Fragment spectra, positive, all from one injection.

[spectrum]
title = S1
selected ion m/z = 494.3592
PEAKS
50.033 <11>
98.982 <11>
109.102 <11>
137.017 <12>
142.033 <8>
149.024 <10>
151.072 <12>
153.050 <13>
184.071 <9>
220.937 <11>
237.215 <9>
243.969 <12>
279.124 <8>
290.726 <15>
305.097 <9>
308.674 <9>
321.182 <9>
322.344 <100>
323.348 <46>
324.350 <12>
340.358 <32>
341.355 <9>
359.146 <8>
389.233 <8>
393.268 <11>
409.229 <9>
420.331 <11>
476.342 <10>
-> Tentative composition C25H53NO6P+. RT 7.6 min.

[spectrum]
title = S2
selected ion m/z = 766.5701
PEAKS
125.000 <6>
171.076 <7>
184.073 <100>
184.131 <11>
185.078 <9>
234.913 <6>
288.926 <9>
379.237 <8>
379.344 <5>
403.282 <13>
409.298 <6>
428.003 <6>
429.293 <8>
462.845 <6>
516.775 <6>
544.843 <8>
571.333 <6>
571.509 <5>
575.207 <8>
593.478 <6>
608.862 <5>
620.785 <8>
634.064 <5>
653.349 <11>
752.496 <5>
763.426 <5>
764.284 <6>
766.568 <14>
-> Fragment formulas: 403.282 C25H39O4+, 184.073 C5H15NO4P+. Tentative composition C44H81NO7P+. RT 7.6 min.

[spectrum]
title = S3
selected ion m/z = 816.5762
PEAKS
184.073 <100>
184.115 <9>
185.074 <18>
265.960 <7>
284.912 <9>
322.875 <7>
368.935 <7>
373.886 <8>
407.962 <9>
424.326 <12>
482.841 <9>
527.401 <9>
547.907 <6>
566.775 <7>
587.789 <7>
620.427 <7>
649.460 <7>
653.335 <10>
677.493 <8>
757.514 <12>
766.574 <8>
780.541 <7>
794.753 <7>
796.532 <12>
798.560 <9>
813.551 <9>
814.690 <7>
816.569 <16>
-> Peaks explained: 527.401 C27H60O7P+, 184.073 C5H15NO4P+. Tentative composition C44H83NO10P+. RT 7.7 min.

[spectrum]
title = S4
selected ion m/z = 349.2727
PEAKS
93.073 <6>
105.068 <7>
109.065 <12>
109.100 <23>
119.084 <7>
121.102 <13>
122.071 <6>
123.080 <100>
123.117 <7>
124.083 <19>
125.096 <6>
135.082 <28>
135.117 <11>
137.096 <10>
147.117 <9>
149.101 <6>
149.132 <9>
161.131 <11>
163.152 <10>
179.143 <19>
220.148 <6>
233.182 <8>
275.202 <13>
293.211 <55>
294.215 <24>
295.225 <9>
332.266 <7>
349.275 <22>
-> Losses from the precursor: C4H8 to 293.211. C22H37O3+; most likely C22H36O3 as [M+H]+. No structure assigned. RT 8.0 min.
Ranked candidates for C22H36O3 [M+H]+: CCCC=Cc1oc(CCCCCCCCCCC(=O)O)c(C)c1C (0.41); not listed (0.59)

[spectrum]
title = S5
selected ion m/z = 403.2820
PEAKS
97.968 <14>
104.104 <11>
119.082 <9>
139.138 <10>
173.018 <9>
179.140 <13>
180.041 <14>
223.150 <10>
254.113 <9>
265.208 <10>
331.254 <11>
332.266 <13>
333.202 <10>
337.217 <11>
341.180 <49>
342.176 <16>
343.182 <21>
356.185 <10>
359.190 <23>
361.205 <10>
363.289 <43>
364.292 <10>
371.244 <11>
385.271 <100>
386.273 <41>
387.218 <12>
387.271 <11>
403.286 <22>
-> Losses from the precursor: H2O to 385.271. Tentative composition C23H40NaO4+. This scan alone may not settle the call. Some main peaks are unassigned, so the spectrum may be mixed. RT 8.0 min.

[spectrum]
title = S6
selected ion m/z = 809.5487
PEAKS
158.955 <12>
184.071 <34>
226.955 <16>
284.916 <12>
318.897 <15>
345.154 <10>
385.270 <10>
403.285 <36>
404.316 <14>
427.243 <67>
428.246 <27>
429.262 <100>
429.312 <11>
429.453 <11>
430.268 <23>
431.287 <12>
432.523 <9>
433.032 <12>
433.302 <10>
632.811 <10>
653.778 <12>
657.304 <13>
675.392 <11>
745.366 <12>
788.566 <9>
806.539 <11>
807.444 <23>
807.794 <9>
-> A weak lead: PC 36:7;O, C44H74NO9P, [M+NH4]+. RT 8.1 min.

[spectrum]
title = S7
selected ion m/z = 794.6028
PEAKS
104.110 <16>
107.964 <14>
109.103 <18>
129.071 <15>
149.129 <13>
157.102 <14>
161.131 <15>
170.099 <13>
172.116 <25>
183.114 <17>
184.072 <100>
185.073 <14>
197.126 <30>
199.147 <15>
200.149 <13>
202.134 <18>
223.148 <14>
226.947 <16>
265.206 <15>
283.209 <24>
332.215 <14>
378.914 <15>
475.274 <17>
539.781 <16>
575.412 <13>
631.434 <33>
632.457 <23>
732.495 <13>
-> Peaks explained: 199.147 C15H19+, 184.072 C5H15NO4P+, 183.114 C7H20O3P+, 161.131 C12H17+, 129.071 C10H9+, 109.103 C8H13+. A weak lead: PC O-38:5, C46H84NO7P, [M+H]+. RT 8.2 min.

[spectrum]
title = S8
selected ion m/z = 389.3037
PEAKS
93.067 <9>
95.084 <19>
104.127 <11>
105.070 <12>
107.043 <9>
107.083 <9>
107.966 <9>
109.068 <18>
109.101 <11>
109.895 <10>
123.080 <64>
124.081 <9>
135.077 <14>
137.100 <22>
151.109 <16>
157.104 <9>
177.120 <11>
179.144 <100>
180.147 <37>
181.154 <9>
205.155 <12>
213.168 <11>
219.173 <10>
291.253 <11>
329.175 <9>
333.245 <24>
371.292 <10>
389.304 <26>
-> The ion is C25H41O3+. This scan alone may not settle the call. RT 8.3 min.

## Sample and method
Organism: Acropora yongei
MS platform: maXis
Preparation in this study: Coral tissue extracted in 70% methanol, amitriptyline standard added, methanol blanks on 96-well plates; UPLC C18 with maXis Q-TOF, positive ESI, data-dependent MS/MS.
Material: coral tissue extract
Extract: 70% methanol
Method: C18 UPLC, positive ESI, maXis Q-TOF
Dataset: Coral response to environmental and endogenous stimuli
